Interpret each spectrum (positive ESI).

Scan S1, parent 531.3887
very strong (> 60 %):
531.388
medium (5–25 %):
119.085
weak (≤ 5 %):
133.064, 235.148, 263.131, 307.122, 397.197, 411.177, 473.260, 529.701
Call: Likely formula C27H56O8 ([M+Na]+, ion C27H56NaO8+). This ion alone may not settle the call. Eluted at 2.0 min.
Peak assignments: 531.388 = precursor; 133.064 = C9H9O+; 119.085 = C9H11+

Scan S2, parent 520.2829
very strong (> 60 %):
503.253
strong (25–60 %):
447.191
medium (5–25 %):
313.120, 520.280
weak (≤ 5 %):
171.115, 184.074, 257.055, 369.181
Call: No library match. Formula candidates: C30H38N3O5+ (80% of fragment height); C25H43N3NaO5S+ (88% of fragment height). Precursor loses NH3 to 503.253. Eluted at 2.0 min.

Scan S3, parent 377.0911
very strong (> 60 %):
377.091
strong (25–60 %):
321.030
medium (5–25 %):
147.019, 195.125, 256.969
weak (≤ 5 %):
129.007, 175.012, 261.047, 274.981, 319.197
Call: Reads as iron adduct ion (FeC17H23NO5+). Eluted at 2.1 min.

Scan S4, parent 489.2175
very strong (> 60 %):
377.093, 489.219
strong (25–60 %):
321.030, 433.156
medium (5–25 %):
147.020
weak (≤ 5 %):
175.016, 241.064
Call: Tentative composition C23H39O7P2+. This ion alone may not settle the call. Eluted at 2.1 min.
Peak assignments: 489.219 = precursor; 433.156 = C19H31O7P2+; 377.093 = C15H23O7P2+; 321.030 = C11H15O7P2+; 147.020 = C5H8O3P+

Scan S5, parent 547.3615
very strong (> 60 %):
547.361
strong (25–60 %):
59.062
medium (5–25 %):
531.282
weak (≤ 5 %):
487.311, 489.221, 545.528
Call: Tentative composition C27H56KO8+. This ion alone may not settle the call. Eluted at 2.1 min.

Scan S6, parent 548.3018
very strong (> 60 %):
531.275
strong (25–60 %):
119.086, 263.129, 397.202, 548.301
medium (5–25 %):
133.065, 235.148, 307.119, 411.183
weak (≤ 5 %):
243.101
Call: Tentative composition C33H42NO6+. Eluted at 2.1 min.
Peak assignments: 548.301 = precursor; 531.275 = C33H39O6+; 307.119 = C16H19O6+; 263.129 = C15H19O4+; 235.148 = C18H19+; 133.065 = C9H9O+; 119.086 = C9H11+

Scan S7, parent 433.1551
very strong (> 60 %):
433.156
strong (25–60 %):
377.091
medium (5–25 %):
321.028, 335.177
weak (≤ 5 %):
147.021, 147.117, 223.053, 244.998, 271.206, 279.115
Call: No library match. Formula candidates: C24H27NaO4P+ (88% of fragment height). Precursor loses C4H8 to 377.091, H3PO4 to 335.177. Low-mass fragments fit 147.117 C11H15+. Eluted at 2.1 min.

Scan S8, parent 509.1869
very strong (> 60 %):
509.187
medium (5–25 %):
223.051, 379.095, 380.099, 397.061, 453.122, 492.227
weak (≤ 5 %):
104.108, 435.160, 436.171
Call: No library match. No formula scored well. Precursor loses C4H8 to 453.122. Eluted at 2.1 min.

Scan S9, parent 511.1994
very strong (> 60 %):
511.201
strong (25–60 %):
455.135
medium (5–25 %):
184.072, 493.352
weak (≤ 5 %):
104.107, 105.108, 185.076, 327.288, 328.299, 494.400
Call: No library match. No formula scored well. Precursor loses C4H8 to 455.135. Low-mass fragments fit 104.107 C5H14NO+. Eluted at 2.1 min.

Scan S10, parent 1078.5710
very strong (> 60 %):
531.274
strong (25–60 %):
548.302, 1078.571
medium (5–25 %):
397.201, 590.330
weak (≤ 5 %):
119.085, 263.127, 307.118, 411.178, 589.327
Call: Tentative composition C66H80NO12+. This ion alone may not settle the call. Much of the strong signal is not assigned to this ion. Eluted at 2.1 min.

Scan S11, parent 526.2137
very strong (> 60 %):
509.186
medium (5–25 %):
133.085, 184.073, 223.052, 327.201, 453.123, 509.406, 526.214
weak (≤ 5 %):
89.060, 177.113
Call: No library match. No formula scored well. Precursor loses NH3 to 509.186. Eluted at 2.1 min.

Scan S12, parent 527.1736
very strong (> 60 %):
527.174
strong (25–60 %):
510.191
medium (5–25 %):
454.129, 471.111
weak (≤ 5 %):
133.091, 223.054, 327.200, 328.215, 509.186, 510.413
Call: Tentative composition C23H38KO7P2+. This ion alone may not settle the call. Eluted at 2.1 min.

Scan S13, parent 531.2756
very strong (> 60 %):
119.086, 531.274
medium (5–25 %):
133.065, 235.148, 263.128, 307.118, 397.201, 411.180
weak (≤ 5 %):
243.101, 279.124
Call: Tentative composition C33H39O6+. This ion alone may not settle the call. Eluted at 2.1 min.
Peak assignments: 531.274 = precursor; 411.180 = C24H27O6+; 397.201 = C24H29O5+; 307.118 = C16H19O6+; 263.128 = C15H19O4+; 243.101 = C15H15O3+; 235.148 = C18H19+; 133.065 = C9H9O+; 119.086 = C9H11+

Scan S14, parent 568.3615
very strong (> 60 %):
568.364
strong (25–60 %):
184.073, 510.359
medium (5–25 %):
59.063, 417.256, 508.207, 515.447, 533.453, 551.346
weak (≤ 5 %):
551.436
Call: Tentative composition C27H55NO9P+. Eluted at 2.2 min.

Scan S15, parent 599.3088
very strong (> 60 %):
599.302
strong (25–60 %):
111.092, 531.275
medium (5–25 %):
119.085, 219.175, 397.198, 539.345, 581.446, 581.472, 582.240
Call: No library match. No formula scored well. Low-mass fragments fit 119.085 C9H11+, 111.092 C6H11N2+. Eluted at 2.2 min.

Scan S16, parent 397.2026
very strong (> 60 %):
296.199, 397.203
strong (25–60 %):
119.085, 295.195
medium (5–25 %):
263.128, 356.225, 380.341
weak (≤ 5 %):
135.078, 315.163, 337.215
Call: Tentative composition C24H29O5+. A better scan would help confirm this. Much of the strong signal is not assigned to this ion. Eluted at 2.2 min.

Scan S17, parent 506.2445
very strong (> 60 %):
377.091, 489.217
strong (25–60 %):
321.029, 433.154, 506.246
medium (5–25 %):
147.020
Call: Likely formula C23H38O7P2 ([M+NH4]+, ion C23H42NO7P2+). Eluted at 2.2 min.
Peak assignments: 506.246 = precursor; 489.217 = C23H39O7P2+; 433.154 = C19H31O7P2+; 377.091 = C15H23O7P2+; 321.029 = C11H15O7P2+; 147.020 = C5H8O3P+
Chance of each structure for C23H38O7P2 [M+NH4]+: CC(C)(C)c1cc(C(C)(C)C)c(OP2OCC3(CO2)COP(=O)(O)OC3)c(C(C)(C)C)c1 (in silico) (0.18); other (0.82)

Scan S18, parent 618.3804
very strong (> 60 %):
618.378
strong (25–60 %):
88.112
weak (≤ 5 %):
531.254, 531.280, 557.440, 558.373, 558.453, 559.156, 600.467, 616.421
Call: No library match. Formula candidates: C38H52NO6+ (45% of fragment height). Low-mass fragments fit 88.112 C5H14N+. Eluted at 2.2 min.

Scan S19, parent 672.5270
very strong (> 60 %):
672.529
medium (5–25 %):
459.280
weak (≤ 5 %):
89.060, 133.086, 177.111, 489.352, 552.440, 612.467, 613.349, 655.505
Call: Likely formula C34H70O11 ([M+NH4]+, ion C34H74NO11+). Likely class: Organooxygen compounds. Eluted at 2.2 min.
Peak assignments: 672.529 = precursor; 612.467 = C31H66NO10+; 552.440 = C33H60O6+•; 459.280 = C20H43O11+; 133.086 = C6H13O3+; 89.060 = C4H9O2+
Chance of each structure for C34H70O11 [M+NH4]+: CCCCCCCCCCCCCCOCCOCCOCCOCCOCCOCCOCCOCCOCCOCCO (0.35); CCCCCCCCCCCCC(C)OCCOCCOCCOCCOCCOCCOCCOCCOCCOCCO (in silico) (0.05); other (0.60)

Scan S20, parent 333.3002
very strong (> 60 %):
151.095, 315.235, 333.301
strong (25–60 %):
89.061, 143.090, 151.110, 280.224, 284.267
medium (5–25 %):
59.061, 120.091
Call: The ion is C19H41O4+. A better scan would help confirm this. Eluted at 2.2 min.

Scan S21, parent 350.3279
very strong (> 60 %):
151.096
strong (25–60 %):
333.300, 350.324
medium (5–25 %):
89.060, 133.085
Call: Tentatively 2-[2-(2-tridecoxyethoxy)ethoxy]ethanol, CCCCCCCCCCCCCOCCOCCOCCO or a related isomer (C19H40O4, [M+NH4]+). Likely class: Organooxygen compounds. Eluted at 2.2 min.
Peak assignments: 350.324 = precursor; 333.300 = C19H41O4+; 151.096 = C6H15O4+
Chance of each structure for C19H40O4 [M+NH4]+: 2-[2-(2-tridecoxyethoxy)ethoxy]ethanol, CCCCCCCCCCCCCOCCOCCOCCO (0.51); other (0.49)

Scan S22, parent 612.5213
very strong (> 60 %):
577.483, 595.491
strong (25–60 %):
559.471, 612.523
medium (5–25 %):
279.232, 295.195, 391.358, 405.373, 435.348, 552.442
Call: Likely formula C36H66O6 ([M+NH4]+, ion C36H70NO6+). Eluted at 2.2 min.
Peak assignments: 612.523 = precursor; 595.491 = C36H67O6+; 577.483 = C36H65O5+; 559.471 = C36H63O4+; 405.373 = C27H49O2+; 391.358 = C26H47O2+; 279.232 = C18H31O2+

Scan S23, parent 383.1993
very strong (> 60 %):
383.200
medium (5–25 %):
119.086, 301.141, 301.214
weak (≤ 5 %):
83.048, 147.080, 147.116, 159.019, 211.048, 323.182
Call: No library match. No formula scored well. Low-mass fragments fit 147.116 C11H15+, 119.086 C9H11+. Eluted at 2.3 min.

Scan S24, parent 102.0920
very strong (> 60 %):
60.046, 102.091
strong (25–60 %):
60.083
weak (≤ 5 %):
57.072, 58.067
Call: Tentative composition C5H12NO+. Eluted at 2.3 min.

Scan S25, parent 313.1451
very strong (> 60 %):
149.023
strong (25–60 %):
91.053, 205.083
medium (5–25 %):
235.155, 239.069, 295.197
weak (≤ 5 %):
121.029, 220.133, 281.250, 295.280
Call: [M+H]+ of C19H20O4; probably Benzyl butyl phthalate, CCCCOC(=O)c1ccccc1C(=O)OCc1ccccc1 or a near isomer. A better scan would help confirm this. Eluted at 2.4 min.
Peak assignments: 239.069 = C15H11O3+; 149.023 = C8H5O3+; 91.053 = C7H7+
Chance of each structure for C19H20O4 [M+H]+: Benzyl butyl phthalate, CCCCOC(=O)c1ccccc1C(=O)OCc1ccccc1 (0.78); other (0.22)

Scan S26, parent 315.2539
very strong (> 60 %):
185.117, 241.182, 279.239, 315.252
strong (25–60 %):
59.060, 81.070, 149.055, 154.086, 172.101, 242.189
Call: Tentatively Dibutyl sebacate, CCCCOC(=O)CCCCCCCCC(=O)OCCCC (C18H34O4, [M+H]+). Much of the strong signal is not assigned to this ion. Eluted at 2.4 min.

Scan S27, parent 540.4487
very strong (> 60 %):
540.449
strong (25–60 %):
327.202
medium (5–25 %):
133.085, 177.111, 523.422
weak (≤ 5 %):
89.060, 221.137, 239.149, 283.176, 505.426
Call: Likely formula C28H58O8 ([M+NH4]+, ion C28H62NO8+). Eluted at 2.4 min.
Peak assignments: 540.449 = precursor; 523.422 = C28H59O8+; 327.202 = C14H31O8+
Chance of each structure for C28H58O8 [M+NH4]+: CCCCCCCCCCCCCCOCCOCCOCCOCCOCCOCCOCCO (0.26); CCCCCCCCCCCCC(C)OCCOCCOCCOCCOCCOCCOCCO (in silico) (0.06); other (0.68)

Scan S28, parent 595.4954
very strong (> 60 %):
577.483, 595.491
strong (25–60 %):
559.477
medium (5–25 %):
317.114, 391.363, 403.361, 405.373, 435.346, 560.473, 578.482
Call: Tentative composition C36H67O6+. A better scan would help confirm this. Eluted at 2.4 min.
Peak assignments: 595.491 = precursor; 577.483 = C36H65O5+; 435.346 = C27H47O4+; 405.373 = C27H49O2+

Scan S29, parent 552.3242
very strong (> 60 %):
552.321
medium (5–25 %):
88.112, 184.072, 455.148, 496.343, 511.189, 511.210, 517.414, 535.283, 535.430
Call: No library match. No formula scored well. Low-mass fragments fit 88.112 C5H14N+. Eluted at 2.4 min.

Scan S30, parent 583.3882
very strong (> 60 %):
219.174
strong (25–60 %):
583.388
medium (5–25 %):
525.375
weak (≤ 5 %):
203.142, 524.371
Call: Tentative composition C33H51N4O5+. Eluted at 2.5 min.
Peak assignments: 583.388 = precursor; 219.174 = C15H23O+
Chance of each structure for C33H47N3O5 [M+NH4]+: CC(C)(C)c1cc(Cn2c(=O)[nH]c(=O)n(Cc3cc(C(C)(C)C)c(O)c(C(C)(C)C)c3)c2=O)cc(C(C)(C)C)c1O (0.46); other (0.54)

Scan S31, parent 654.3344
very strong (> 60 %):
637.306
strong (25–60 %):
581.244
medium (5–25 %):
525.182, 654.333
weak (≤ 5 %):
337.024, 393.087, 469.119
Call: Tentatively CC(C)(C)c1ccc(OP2(=O)OCC3(CO2)COP(=O)(Oc2ccc(C(C)(C)C)cc2C(C)(C)C)OC3)c(C(C)(C)C)c1 (C33H50O8P2, [M+NH4]+). Eluted at 2.5 min.
Peak assignments: 654.333 = precursor; 637.306 = C33H51O8P2+; 581.244 = C29H43O8P2+; 525.182 = C25H35O8P2+
Chance of each structure for C33H50O8P2 [M+NH4]+: CC(C)(C)c1ccc(OP2(=O)OCC3(CO2)COP(=O)(Oc2ccc(C(C)(C)C)cc2C(C)(C)C)OC3)c(C(C)(C)C)c1 (0.63); other (0.37)

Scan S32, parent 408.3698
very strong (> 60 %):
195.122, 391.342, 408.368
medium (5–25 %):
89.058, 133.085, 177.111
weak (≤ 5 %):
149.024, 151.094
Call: Tentatively 2-[2-[2-(2-tetradecoxyethoxy)ethoxy]ethoxy]ethanol, CCCCCCCCCCCCCCOCCOCCOCCOCCO or a related isomer (C22H46O5, [M+NH4]+). Likely class: Organooxygen compounds. Eluted at 2.5 min.
Peak assignments: 408.368 = precursor; 391.342 = C22H47O5+; 195.122 = C8H19O5+
Chance of each structure for C22H46O5 [M+NH4]+: 2-[2-[2-(2-tetradecoxyethoxy)ethoxy]ethoxy]ethanol, CCCCCCCCCCCCCCOCCOCCOCCOCCO (0.51); other (0.49)

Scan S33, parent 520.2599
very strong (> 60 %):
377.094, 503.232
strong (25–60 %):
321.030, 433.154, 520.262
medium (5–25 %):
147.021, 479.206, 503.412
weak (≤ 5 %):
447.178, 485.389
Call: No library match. Formula candidates: C28H39N3NaO3S+ (73% of fragment height). Precursor loses NH3 to 503.232. Eluted at 2.5 min.

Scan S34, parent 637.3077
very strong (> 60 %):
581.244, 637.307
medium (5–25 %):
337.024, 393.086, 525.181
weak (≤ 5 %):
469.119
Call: Tentative composition C33H51O8P2+. This ion alone may not settle the call. Eluted at 2.5 min.
Peak assignments: 637.307 = precursor; 581.244 = C29H43O8P2+; 525.181 = C25H35O8P2+; 469.119 = C21H27O8P2+; 393.086 = C15H23O8P2+

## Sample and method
Organism listed for the study: Homo sapiens
Study design: Plasma from patients in an intensive weight management clinic was profiled by untargeted metabolomics. Patients differed in glycemic status (normoglycemic, pre-diabetic, diabetic) and in the presence of neuropathy. The design supports comparing these groups.
Method: reversed-phase LC-MS QTOF positive mode
Neuropathy: Neuropathy
Clinical group: Diabetic
Project: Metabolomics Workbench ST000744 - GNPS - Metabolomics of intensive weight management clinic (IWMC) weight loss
